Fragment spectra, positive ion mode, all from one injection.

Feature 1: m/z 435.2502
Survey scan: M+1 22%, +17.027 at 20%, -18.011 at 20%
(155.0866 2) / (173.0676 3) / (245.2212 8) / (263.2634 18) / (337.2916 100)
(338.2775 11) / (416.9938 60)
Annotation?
Tentative composition C21H40O7P+. This scan alone may not settle the call. Some main peaks are unassigned, so the spectrum may be mixed. Retention time: 2037 s. CE 35.

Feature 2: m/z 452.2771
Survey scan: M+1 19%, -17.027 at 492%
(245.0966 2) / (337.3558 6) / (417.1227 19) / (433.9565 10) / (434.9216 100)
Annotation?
Tentative composition C21H43NO7P+. This ion alone may not settle the call. Some main peaks are unassigned, so the spectrum may be mixed. Retention time: 2037 s. CE 35.

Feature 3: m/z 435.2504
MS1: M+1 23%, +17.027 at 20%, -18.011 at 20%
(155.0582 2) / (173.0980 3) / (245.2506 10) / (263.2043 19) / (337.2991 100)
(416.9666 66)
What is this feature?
Tentative composition C21H40O7P+. This scan alone may not settle the call. Some main peaks are unassigned, so the spectrum may be mixed. Retention time: 2038 s. CE 35.

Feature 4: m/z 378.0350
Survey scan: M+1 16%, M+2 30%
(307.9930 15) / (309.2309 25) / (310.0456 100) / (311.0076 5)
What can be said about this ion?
Reads as inorganic or metal-containing ion. This scan alone may not settle the call. Retention time: 2038 s. CE 35.

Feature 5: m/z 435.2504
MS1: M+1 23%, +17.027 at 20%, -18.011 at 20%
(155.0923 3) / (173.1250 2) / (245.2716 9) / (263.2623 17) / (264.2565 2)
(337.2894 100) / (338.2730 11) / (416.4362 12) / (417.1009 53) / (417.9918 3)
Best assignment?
Tentative composition C21H40O7P+. This scan alone may not settle the call. Some main peaks are unassigned, so the spectrum may be mixed. Retention time: 2039 s. CE 35.

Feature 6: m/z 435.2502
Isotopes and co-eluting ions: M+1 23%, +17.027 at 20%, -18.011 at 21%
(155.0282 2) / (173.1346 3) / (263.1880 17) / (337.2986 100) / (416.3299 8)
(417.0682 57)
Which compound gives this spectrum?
Tentative composition C21H40O7P+. This scan alone may not settle the call. Some main peaks are unassigned, so the spectrum may be mixed. Retention time: 2040 s. CE 35.

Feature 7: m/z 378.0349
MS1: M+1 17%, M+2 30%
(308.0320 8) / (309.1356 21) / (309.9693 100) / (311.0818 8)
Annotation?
Reads as inorganic or metal-containing ion. This scan alone may not settle the call. Retention time: 2040 s. CE 35.

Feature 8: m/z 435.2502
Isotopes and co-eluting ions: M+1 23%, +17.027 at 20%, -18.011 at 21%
(154.9863 3) / (173.1030 3) / (245.2228 10) / (263.2240 18) (C14H31O4+ (loss of C7H9O3P)) / (264.2375 2)
(337.2737 100) (C21H37O3+ (loss of H3PO4)) / (338.3158 11) / (416.4691 10) / (417.0692 53) / (418.1902 2)
What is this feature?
A weak lead: LPA 18:2, C21H39O7P, [M+H]+. Retention time: 2041 s. CE 35.

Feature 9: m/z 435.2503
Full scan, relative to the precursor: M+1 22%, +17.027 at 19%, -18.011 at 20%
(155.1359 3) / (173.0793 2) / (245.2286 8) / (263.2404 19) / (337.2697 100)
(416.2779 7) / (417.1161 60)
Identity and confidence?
Tentative composition C21H40O7P+. This scan alone may not settle the call. Some main peaks are unassigned, so the spectrum may be mixed. Retention time: 2042 s. CE 35.

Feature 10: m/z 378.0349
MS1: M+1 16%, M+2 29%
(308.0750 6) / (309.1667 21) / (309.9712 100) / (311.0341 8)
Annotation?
Reads as inorganic or metal-containing ion. This scan alone may not settle the call. Retention time: 2042 s. CE 35.

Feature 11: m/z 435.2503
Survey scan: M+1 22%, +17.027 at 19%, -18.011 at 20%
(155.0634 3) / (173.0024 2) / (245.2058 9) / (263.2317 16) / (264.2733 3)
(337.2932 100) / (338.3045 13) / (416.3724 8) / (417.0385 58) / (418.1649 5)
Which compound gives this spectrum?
Tentative composition C21H40O7P+. This scan alone may not settle the call. Some main peaks are unassigned, so the spectrum may be mixed. Retention time: 2043 s. CE 35.

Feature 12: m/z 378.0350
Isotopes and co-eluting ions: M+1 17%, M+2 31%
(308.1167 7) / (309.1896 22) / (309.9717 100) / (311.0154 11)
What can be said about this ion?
Reads as inorganic or metal-containing ion. This scan alone may not settle the call. Retention time: 2044 s. CE 35.

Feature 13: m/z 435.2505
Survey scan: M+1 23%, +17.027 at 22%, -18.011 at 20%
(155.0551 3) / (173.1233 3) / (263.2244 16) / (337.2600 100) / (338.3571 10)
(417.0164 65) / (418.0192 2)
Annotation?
Tentative composition C21H40O7P+. This scan alone may not settle the call. Retention time: 2044 s. CE 35.

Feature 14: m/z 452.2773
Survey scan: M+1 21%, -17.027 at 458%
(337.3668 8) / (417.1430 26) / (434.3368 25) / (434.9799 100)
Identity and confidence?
Tentative composition C21H43NO7P+. This ion alone may not settle the call. Some main peaks are unassigned, so the spectrum may be mixed. Retention time: 2045 s. CE 35.

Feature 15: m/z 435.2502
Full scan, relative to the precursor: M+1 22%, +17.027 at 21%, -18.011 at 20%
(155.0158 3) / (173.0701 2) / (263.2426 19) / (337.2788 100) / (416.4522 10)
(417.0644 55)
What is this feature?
Tentative composition C21H40O7P+. This scan alone may not settle the call. Some main peaks are unassigned, so the spectrum may be mixed. Retention time: 2045 s. CE 35.

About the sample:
Listed for the study as a whole: Jatropha curcas, blank sample
MS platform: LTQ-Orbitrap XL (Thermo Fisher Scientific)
Sample: dev stage: stage 2; tissue: fruit; organism: Jatropha curcas
Project: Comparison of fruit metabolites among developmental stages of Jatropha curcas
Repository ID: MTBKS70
